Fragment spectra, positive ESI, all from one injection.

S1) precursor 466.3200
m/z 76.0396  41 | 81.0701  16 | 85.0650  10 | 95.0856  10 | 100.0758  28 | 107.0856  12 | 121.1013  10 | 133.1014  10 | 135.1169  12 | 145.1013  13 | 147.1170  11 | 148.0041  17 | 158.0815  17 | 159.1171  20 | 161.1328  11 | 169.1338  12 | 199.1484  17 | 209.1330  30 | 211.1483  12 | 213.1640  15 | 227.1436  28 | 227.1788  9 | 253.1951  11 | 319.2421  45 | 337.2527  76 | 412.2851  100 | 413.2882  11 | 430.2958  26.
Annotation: [M+H]+ of C26H43NO6; best candidate, uncertain: glycocholic acid, CC(CCC(=O)NCC(=O)O)C1CCC2C3C(O)CC4CC(O)CCC4(C)C3CC(O)C12C. Eluted at 3.3 min.
Chance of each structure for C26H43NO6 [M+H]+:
glycocholic acid, CC(CCC(=O)NCC(=O)O)C1CCC2C3C(O)CC4CC(O)CCC4(C)C3CC(O)C12C, p=0.54
CC(CCC(=O)NCC(=O)O)C1CCC2C3(O)CCC4CC(O)CCC4(C)C3CC(O)C12C, p=0.07
glycohyocholic acid, CC(CCC(=O)NCC(=O)O)C1CCC2C3C(O)C(O)C4CC(O)CCC4(C)C3CCC12C, p=0.06
other, p=0.33
Peak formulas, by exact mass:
430.2958 C26H40NO4+ (2 H2O lost)
412.2851 C26H38NO3+ (3 H2O lost)
337.2527 C24H33O+ (C2H11NO5 lost)
319.2421 C24H31+ (C2H13NO6 lost)
253.1951 C19H25+
227.1788 C17H23+
227.1436 C16H19O+
213.1640 C16H21+
211.1483 C16H19+
209.1330 C16H17+
199.1484 C15H19+
161.1328 C12H17+
159.1171 C12H15+
158.0815 C7H12NO3+
147.1170 C11H15+
145.1013 C11H13+
135.1169 C10H15+
133.1014 C10H13+
121.1013 C9H13+
107.0856 C8H11+
100.0758 C5H10NO+
95.0856 C7H11+
85.0650 C5H9O+
81.0701 C6H9+
76.0396 C2H6NO2+

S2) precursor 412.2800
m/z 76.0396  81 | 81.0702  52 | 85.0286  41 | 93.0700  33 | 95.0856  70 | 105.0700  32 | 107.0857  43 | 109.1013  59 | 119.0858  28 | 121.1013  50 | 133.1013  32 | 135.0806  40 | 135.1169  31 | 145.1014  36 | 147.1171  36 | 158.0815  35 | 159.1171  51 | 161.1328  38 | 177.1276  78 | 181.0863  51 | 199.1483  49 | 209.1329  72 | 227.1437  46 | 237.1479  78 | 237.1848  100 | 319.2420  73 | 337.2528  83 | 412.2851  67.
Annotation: Low-mass fragments fit 161.1328 C12H17+, 159.1171 C12H15+, 158.0815 C7H12NO3+, 147.1171 C11H15+, 145.1014 C11H13+, 135.1169 C10H15+, 135.0806 C9H11O+, 133.1013 C10H13+, 121.1013 C9H13+, 119.0858 C9H11+, 109.1013 C8H13+, 107.0857 C8H11+, 105.0700 C8H9+, 95.0856 C7H11+, 93.0700 C7H9+, 85.0286 C4H5O2+, 81.0702 C6H9+, 76.0396 C2H6NO2+. Eluted at 3.5 min.

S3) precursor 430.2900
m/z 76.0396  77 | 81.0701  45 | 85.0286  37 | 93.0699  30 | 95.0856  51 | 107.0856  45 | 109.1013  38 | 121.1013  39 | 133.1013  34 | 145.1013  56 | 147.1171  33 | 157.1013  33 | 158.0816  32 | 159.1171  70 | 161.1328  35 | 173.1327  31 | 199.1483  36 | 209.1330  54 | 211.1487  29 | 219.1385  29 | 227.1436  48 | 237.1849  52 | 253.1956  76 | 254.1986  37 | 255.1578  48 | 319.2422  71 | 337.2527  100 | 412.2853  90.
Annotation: Low-mass fragments fit 173.1327 C13H17+, 161.1328 C12H17+, 159.1171 C12H15+, 158.0816 C7H12NO3+, 157.1013 C12H13+, 147.1171 C11H15+, 145.1013 C11H13+, 133.1013 C10H13+, 121.1013 C9H13+, 109.1013 C8H13+, 107.0856 C8H11+, 95.0856 C7H11+, 93.0699 C7H9+, 85.0286 C4H5O2+, 81.0701 C6H9+, 76.0396 C2H6NO2+. Eluted at 3.5 min.

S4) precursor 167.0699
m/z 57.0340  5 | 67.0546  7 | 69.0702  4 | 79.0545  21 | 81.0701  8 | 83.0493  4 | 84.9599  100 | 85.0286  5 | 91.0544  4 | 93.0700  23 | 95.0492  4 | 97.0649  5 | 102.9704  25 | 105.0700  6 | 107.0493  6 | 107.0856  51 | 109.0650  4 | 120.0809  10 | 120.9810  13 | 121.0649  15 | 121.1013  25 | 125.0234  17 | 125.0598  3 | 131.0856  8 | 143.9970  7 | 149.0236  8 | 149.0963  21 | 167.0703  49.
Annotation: Precursor loses C3H6 to 125.0234, CH2O2 to 121.0649, C2H2O3 to 93.0700. Low-mass fragments fit 107.0856 C8H11+, 107.0493 C7H7O+, 105.0700 C8H9+, 93.0700 C7H9+, 81.0701 C6H9+, 79.0545 C6H7+, 67.0546 C5H7+. Eluted at 3.5 min.

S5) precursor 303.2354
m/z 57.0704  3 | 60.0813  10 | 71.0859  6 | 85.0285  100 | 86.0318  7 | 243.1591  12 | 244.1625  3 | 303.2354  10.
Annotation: Low-mass fragments fit 85.0285 C4H5O2+, 71.0859 C5H11+, 60.0813 C3H10N+. Ranked ion formulas (unconfirmed): C17H35O2S+, score 0.30. Eluted at 3.5 min.

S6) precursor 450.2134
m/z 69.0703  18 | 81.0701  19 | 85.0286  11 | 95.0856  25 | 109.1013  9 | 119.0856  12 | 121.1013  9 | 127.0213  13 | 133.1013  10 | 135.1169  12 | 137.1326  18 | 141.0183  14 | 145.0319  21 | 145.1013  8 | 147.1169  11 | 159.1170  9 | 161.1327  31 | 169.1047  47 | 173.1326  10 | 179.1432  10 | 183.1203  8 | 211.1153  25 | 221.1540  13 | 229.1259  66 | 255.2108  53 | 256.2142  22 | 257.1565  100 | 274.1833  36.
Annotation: Low-mass fragments fit 173.1326 C13H17+, 161.1327 C12H17+, 159.1170 C12H15+, 147.1169 C11H15+, 145.1013 C11H13+, 137.1326 C10H17+, 135.1169 C10H15+, 133.1013 C10H13+, 121.1013 C9H13+, 119.0856 C9H11+, 109.1013 C8H13+, 95.0856 C7H11+, 85.0286 C4H5O2+, 81.0701 C6H9+, 69.0703 C5H9+. Eluted at 3.6 min.

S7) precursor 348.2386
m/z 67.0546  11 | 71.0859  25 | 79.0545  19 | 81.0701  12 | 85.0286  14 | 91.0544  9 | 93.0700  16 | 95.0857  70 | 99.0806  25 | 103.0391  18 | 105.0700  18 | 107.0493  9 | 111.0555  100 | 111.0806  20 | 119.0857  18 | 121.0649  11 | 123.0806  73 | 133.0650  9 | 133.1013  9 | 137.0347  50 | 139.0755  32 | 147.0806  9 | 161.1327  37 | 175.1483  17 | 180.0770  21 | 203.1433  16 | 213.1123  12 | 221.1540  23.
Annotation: Likely formula C17H30O6 ([M+NH4]+, ion C17H34NO6+). Eluted at 3.7 min.
Peak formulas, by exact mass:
221.1540 C14H21O2+ (C3H13NO4 lost)
203.1433 C14H19O+ (C3H15NO5 lost)
175.1483 C13H19+ (C4H15NO6 lost)
161.1327 C12H17+ (C5H17NO6 lost)
147.0806 C10H11O+
139.0755 C8H11O2+
133.1013 C10H13+
133.0650 C9H9O+
123.0806 C8H11O+
121.0649 C8H9O+
119.0857 C9H11+
111.0806 C7H11O+
107.0493 C7H7O+
105.0700 C8H9+
103.0391 C4H7O3+
99.0806 C6H11O+
95.0857 C7H11+
93.0700 C7H9+
91.0544 C7H7+
85.0286 C4H5O2+
81.0701 C6H9+
79.0545 C6H7+
71.0859 C5H11+
67.0546 C5H7+

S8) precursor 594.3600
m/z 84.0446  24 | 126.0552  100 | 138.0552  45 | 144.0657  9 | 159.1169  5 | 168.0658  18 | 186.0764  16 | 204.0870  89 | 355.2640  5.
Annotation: [M+H]+ of C32H51NO9; a weak lead is CC(=O)NC1C(OC2C=C3CC(O)CCC3(C)C3CCC4(C)C(C(C)CCC(=O)O)CCC4C23)OC(CO)C(O)C1O or something close to it. Eluted at 3.7 min.
Chance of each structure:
CC(=O)NC1C(OC2C=C3CC(O)CCC3(C)C3CCC4(C)C(C(C)CCC(=O)O)CCC4C23)OC(CO)C(O)C1O as [M+H]+, p=0.34
CC(=O)NC1C(OC2CCC3(C)C(C2)C(O)C(O)C2C4CCC(C(C)CCC(=O)O)C4(C)CCC23)OC(CO)C(O)C1O as [M+H-H2O]+, p=0.08
other, p=0.58
Peak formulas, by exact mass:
355.2640 C24H35O2+
204.0870 C8H14NO5+
186.0764 C8H12NO4+
168.0658 C8H10NO3+
159.1169 C12H15+
144.0657 C6H10NO3+
138.0552 C7H8NO2+
126.0552 C6H8NO2+
84.0446 C4H6NO+

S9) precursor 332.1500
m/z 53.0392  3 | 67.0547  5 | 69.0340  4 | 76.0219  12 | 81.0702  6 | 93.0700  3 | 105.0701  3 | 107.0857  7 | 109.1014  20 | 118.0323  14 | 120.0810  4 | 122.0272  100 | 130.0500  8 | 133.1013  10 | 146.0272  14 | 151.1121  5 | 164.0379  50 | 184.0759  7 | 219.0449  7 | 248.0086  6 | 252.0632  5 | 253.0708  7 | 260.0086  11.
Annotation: Low-mass fragments fit 151.1121 C10H15O+, 133.1013 C10H13+, 130.0500 C5H8NO3+, 109.1014 C8H13+, 107.0857 C8H11+, 81.0702 C6H9+, 67.0547 C5H7+. Eluted at 3.7 min.

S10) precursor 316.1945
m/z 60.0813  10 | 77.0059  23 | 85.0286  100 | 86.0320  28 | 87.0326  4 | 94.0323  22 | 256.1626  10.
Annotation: Low-mass fragments fit 85.0286 C4H5O2+, 60.0813 C3H10N+. Ranked ion formulas (unconfirmed): C16H30NO3S+, score 0.47. Eluted at 3.8 min.

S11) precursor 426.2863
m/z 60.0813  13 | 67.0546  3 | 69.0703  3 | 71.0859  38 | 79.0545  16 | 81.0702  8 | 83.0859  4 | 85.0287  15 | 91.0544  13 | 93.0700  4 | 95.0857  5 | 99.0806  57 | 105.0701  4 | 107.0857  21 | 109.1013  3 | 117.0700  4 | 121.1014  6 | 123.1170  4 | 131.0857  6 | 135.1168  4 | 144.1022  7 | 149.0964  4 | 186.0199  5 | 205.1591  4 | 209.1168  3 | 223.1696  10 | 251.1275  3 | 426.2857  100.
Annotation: A weak lead: CAR 16:3;O2, C23H39NO6, [M+H]+. Eluted at 3.8 min.
Peak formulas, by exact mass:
426.2857 precursor
251.1275 C14H19O4+ (C9H21NO2 lost)
223.1696 C14H23O2+
209.1168 C12H17O3+
205.1591 C14H21O+
149.0964 C10H13O+
144.1022 C7H14NO2+
135.1168 C10H15+
131.0857 C10H11+
123.1170 C9H15+
121.1014 C9H13+
117.0700 C9H9+
109.1013 C8H13+
107.0857 C8H11+
105.0701 C8H9+
99.0806 C6H11O+
95.0857 C7H11+
93.0700 C7H9+
91.0544 C7H7+
85.0287 C4H5O2+
83.0859 C6H11+
81.0702 C6H9+
79.0545 C6H7+
71.0859 C5H11+
69.0703 C5H9+
67.0546 C5H7+
60.0813 C3H10N+

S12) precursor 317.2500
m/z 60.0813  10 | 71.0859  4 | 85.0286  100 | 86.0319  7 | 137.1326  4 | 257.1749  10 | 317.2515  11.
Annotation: Ion formula probably C17H34NO4+. The selected precursor is its M+1 isotope peak. Eluted at 3.8 min.

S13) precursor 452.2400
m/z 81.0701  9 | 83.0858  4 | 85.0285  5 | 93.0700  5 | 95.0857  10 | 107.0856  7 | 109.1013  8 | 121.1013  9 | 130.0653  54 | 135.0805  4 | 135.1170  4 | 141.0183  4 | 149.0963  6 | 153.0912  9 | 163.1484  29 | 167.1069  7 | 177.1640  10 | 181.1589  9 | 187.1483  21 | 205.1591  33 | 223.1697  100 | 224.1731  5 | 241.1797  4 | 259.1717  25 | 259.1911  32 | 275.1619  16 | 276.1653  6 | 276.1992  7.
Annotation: Ion formula probably C25H35NNaO5+. Another ion of the same compound would help confirm this. Eluted at 3.9 min.
Peak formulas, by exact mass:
275.1619 C15H24NaO3+ (C10H11NO2 lost)
259.1911 C14H27O4+ (C11H8NNaO lost)
241.1797 C14H25O3+
223.1697 C14H23O2+
205.1591 C14H21O+
187.1483 C14H19+
181.1589 C12H21O+
177.1640 C13H21+
167.1069 C10H15O2+
163.1484 C12H19+
153.0912 C9H13O2+
149.0963 C10H13O+
141.0183 C6H5O4+
135.0805 C9H11O+
130.0653 C9H8N+
121.1013 C9H13+
109.1013 C8H13+
107.0856 C8H11+
95.0857 C7H11+
93.0700 C7H9+
85.0285 C4H5O2+
83.0858 C6H11+
81.0701 C6H9+

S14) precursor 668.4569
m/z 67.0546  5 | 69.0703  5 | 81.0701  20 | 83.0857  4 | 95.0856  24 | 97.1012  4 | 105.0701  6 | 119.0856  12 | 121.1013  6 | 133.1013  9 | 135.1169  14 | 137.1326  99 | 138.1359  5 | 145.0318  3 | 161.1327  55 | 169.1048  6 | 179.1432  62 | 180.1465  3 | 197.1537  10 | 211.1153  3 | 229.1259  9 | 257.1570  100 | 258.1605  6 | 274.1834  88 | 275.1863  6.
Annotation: Ranked ion formulas (unconfirmed): C37H66NO7S+, score 0.63. Top candidate: [M+H]+ of C37H65NO7S. If C37H66NO7S+: fragments: 274.1834 C14H28NO2S+, 257.1570 C14H25O2S+, 229.1259 C12H21O2S+, 197.1537 C12H21O2+, 179.1432 C12H19O+, 169.1048 C10H17S+, 161.1327 C12H17+, 137.1326 C10H17+, 135.1169 C10H15+, 133.1013 C10H13+, 121.1013 C9H13+, 119.0856 C9H11+, 105.0701 C8H9+, 95.0856 C7H11+, 81.0701 C6H9+, 69.0703 C5H9+, 67.0546 C5H7+. Eluted at 3.9 min.

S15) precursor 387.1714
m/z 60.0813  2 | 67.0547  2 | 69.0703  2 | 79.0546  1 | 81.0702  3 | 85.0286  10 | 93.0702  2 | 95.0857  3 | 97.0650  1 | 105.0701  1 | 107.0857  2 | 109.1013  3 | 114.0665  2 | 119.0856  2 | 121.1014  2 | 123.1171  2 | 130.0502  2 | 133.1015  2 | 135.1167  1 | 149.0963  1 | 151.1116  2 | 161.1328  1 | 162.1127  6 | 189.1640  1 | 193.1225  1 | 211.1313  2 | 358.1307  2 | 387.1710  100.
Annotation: Low-mass fragments fit 161.1328 C12H17+, 149.0963 C10H13O+, 135.1167 C10H15+, 133.1015 C10H13+, 130.0502 C5H8NO3+, 123.1171 C9H15+, 121.1014 C9H13+, 119.0856 C9H11+, 109.1013 C8H13+, 107.0857 C8H11+, 105.0701 C8H9+, 97.0650 C6H9O+, 95.0857 C7H11+, 93.0702 C7H9+, 85.0286 C4H5O2+, 81.0702 C6H9+, 79.0546 C6H7+, 69.0703 C5H9+, 67.0547 C5H7+, 60.0813 C3H10N+. Ranked ion formulas (unconfirmed): C24H23N2O3+, score 0.24. Eluted at 4.0 min.

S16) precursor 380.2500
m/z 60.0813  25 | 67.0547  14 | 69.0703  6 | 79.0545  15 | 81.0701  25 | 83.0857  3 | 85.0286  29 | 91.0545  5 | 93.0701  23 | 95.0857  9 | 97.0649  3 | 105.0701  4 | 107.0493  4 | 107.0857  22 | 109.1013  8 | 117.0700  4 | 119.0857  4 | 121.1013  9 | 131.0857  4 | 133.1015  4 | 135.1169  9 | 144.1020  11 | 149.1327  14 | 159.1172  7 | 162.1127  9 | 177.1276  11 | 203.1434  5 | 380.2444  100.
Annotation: Low-mass fragments fit 162.1127 C7H16NO3+, 159.1172 C12H15+, 149.1327 C11H17+, 135.1169 C10H15+, 133.1015 C10H13+, 131.0857 C10H11+, 121.1013 C9H13+, 119.0857 C9H11+, 117.0700 C9H9+, 109.1013 C8H13+, 107.0857 C8H11+, 107.0493 C7H7O+, 105.0701 C8H9+, 97.0649 C6H9O+, 95.0857 C7H11+, 93.0701 C7H9+, 91.0545 C7H7+, 85.0286 C4H5O2+, 83.0857 C6H11+, 81.0701 C6H9+, 79.0545 C6H7+, 69.0703 C5H9+, 67.0547 C5H7+, 60.0813 C3H10N+. Eluted at 4.0 min.

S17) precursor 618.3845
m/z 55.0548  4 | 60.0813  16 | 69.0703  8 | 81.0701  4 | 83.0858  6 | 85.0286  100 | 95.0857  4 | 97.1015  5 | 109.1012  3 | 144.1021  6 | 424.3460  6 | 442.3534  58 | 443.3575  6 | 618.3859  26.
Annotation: Likely formula C31H55NO11 ([M+H]+, ion C31H56NO11+). Eluted at 4.0 min.
Peak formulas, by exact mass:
618.3859 precursor
442.3534 C25H48NO5+ (C6H8O6 lost)
144.1021 C7H14NO2+
97.1015 C7H13+
95.0857 C7H11+
85.0286 C4H5O2+
83.0858 C6H11+
69.0703 C5H9+
60.0813 C3H10N+

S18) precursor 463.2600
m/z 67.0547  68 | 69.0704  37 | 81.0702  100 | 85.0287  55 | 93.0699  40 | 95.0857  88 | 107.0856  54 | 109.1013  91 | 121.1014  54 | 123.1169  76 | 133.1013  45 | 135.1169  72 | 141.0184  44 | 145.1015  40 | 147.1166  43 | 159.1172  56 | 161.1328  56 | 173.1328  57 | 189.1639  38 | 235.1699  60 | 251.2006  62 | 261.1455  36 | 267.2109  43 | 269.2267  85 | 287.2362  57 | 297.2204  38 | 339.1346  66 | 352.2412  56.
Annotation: Low-mass fragments fit 173.1328 C13H17+, 161.1328 C12H17+, 159.1172 C12H15+, 147.1166 C11H15+, 145.1015 C11H13+, 135.1169 C10H15+, 133.1013 C10H13+, 123.1169 C9H15+, 121.1014 C9H13+, 109.1013 C8H13+, 107.0856 C8H11+, 95.0857 C7H11+, 93.0699 C7H9+, 85.0287 C4H5O2+, 81.0702 C6H9+, 69.0704 C5H9+, 67.0547 C5H7+. Ranked ion formulas (unconfirmed): C28H35N2O4+, score 0.28; C26H40O5P+, score 0.12. Eluted at 4.1 min.

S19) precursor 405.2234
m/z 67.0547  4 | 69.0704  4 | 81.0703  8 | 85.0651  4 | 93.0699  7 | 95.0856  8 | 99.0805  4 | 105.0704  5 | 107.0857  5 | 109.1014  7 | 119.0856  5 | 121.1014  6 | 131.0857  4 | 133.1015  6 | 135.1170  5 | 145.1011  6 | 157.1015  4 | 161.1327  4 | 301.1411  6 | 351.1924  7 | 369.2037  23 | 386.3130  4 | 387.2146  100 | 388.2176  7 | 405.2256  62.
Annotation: Precursor loses H2O to 387.2146, 2 H2O to 369.2037. Ranked ion formulas (unconfirmed): C18H33N2O8+, score 0.83; C21H34NaO6+, score 0.09. Top candidate: [M+H]+ of C18H32N2O8. If C18H33N2O8+: fragments: 387.2146 C18H31N2O7+, 369.2037 C18H29N2O6+, 351.1924 C18H27N2O5+, 301.1411 C13H21N2O6+, 145.1011 C11H13+, 135.1170 C10H15+, 133.1015 C10H13+, 121.1014 C9H13+, 119.0856 C9H11+, 109.1014 C8H13+, 107.0857 C8H11+, 105.0704 C8H9+, 95.0856 C7H11+, 93.0699 C7H9+, 81.0703 C6H9+, 67.0547 C5H7+. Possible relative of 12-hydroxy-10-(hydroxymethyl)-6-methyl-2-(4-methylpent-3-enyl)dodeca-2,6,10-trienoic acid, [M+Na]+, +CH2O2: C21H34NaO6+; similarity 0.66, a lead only. Eluted at 4.2 min.

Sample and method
Source: Homo sapiens
Mass spectrometer: Q Exactive
Extract: methanol
Clinical group: healthy
Method: C18 positive ESI, Q Exactive
Material: urine
Title: Amerindians UrbanizationGradient
